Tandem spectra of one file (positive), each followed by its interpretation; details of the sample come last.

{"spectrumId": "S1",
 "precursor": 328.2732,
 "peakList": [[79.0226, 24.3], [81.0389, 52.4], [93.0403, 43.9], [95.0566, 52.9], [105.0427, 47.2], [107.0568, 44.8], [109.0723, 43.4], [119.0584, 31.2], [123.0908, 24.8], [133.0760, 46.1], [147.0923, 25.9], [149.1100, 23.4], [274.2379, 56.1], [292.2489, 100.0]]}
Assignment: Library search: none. No confident formula. Small ions: 133.0760 C8H9N2+. It comes off at 228 s.

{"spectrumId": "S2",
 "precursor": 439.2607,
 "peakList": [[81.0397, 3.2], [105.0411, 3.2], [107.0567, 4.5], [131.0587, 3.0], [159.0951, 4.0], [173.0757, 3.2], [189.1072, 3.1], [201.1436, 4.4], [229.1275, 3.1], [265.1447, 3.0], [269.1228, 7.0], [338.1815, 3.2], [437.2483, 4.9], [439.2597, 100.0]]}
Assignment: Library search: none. No confident formula. It comes off at 245 s.

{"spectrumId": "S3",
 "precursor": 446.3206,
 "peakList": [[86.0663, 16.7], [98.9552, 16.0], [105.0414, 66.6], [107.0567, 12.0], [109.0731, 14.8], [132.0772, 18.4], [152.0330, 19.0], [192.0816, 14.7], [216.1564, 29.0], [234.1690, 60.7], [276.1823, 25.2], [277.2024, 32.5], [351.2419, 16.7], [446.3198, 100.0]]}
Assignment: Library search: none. No confident formula. It comes off at 254 s.

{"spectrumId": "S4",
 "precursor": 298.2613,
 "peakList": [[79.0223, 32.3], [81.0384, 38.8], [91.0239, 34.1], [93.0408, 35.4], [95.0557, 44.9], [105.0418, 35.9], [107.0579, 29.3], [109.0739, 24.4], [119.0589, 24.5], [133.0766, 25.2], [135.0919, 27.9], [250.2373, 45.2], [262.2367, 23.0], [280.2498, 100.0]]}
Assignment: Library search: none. No confident formula. Mass differences fit H2O to 280.2498. It comes off at 273 s.

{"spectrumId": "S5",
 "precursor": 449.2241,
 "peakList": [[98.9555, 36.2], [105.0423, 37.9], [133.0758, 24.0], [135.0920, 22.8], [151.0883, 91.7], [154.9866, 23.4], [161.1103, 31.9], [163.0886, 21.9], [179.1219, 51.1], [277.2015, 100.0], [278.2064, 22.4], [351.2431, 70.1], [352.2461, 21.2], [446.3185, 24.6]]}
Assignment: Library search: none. No confident formula. Small ions: 135.0920 C8H11N2+, 133.0758 C8H9N2+. It comes off at 262 s.

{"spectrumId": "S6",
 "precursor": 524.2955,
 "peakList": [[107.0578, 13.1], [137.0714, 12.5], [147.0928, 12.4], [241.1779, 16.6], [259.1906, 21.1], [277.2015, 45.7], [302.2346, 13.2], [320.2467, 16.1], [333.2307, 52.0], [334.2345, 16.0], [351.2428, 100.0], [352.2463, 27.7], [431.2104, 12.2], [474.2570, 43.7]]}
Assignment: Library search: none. No confident formula. Small ions: 137.0714 C7H9N2O+. It comes off at 238 s.

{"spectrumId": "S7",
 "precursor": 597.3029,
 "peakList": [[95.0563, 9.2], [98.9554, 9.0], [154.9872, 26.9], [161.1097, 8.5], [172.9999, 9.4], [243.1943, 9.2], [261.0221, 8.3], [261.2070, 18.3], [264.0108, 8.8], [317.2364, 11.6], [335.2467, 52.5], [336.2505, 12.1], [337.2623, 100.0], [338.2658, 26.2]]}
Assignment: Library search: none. No confident formula. It comes off at 281 s.

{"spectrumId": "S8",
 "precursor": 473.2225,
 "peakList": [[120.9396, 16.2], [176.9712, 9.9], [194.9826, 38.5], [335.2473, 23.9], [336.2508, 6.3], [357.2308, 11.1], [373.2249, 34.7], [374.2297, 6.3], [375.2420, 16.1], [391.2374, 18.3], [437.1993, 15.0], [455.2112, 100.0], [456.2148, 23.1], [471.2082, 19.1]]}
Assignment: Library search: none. No confident formula. Mass differences fit H2O to 455.2112, 2 H2O to 437.1993. It comes off at 259 s.

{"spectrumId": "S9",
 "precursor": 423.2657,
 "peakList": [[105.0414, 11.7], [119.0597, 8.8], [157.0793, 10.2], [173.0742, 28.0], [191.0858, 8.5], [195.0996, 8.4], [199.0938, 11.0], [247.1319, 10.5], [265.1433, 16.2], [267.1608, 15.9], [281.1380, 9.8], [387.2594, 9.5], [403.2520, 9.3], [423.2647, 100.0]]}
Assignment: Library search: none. No confident formula. Small ions: 119.0597 C7H7N2+. It comes off at 270 s.

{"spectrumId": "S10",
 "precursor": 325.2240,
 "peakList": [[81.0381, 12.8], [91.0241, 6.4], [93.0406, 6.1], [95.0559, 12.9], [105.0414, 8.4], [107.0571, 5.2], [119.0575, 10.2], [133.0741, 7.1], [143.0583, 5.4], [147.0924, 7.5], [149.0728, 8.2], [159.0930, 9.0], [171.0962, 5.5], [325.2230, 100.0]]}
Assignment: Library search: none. No confident formula. It comes off at 265 s.

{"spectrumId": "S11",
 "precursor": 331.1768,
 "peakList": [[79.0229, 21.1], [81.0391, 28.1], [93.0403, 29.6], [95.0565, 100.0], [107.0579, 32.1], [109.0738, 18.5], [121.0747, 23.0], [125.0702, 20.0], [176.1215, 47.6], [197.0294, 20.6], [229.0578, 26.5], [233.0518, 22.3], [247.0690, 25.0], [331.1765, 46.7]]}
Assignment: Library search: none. No confident formula. It comes off at 277 s.

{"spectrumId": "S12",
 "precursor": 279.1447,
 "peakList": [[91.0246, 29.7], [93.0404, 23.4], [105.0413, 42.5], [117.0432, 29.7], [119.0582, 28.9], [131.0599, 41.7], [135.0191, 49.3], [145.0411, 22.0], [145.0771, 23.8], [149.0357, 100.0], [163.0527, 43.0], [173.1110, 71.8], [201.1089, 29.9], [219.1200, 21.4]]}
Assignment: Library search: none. No confident formula. Small ions: 131.0599 C8H7N2+. It comes off at 245 s.

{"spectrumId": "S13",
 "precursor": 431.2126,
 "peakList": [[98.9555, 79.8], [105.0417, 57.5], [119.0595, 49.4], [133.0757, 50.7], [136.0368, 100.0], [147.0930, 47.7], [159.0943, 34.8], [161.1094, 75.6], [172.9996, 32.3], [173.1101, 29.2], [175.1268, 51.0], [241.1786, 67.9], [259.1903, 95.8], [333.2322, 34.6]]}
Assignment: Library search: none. No confident formula. Small ions: 133.0757 C8H9N2+, 119.0595 C7H7N2+. It comes off at 243 s.

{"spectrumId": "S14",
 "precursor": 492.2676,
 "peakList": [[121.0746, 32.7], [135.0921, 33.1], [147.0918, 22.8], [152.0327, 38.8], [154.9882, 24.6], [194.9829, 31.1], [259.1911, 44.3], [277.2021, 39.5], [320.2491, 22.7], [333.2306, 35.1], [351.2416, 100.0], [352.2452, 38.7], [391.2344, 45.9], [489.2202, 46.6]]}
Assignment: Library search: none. No confident formula. Small ions: 147.0918 C9H11N2+, 135.0921 C8H11N2+. It comes off at 238 s.

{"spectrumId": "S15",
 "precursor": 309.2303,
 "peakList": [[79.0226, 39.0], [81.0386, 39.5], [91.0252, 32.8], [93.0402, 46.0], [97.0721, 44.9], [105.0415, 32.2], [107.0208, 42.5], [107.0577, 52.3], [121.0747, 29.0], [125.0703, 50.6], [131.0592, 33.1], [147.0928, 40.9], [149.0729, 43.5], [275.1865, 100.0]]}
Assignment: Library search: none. No confident formula. It comes off at 259 s.

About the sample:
Source given for the study: Several mushrooms species
Instrument: impact HD
Setting: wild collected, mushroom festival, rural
Extract: methanol
Material: mushroom fruiting body tissue
Title: Mount Pisgah Mushrooms 2019 Samples
